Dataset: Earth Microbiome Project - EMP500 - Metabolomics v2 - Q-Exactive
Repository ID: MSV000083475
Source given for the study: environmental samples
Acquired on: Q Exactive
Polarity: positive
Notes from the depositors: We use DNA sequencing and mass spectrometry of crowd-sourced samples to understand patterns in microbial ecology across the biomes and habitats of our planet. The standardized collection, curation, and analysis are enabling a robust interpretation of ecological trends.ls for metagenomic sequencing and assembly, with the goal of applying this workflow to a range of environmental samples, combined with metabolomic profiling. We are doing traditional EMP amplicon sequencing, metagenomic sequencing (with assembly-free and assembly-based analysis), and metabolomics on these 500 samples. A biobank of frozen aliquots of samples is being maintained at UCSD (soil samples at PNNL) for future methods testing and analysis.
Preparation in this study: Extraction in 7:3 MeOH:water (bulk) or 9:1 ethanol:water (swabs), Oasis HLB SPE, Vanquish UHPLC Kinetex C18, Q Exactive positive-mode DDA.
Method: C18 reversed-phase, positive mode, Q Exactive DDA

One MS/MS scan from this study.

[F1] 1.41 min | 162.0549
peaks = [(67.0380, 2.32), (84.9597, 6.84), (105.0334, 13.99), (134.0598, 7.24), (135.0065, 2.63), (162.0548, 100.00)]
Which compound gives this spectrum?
Likely formula C9H7NO2 ([M+H]+, ion C9H8NO2+). Estimated probability 0.89.
Structure candidates, most likely first: 3-methanimidoyl-2-benzofuran-1-ol, N=Cc1oc(O)c2ccccc12 as [M+H]+, p=0.12; Hippuric acid, O=C(O)CNC(=O)c1ccccc1 as [M+H-H2O]+, p=0.09; something else, p=0.79
Annotated peaks: m/z 105.0334 C7H5O+ loss of C2H3NO; m/z 134.0598 C8H8NO+ loss of CO; m/z 162.0548 precursor
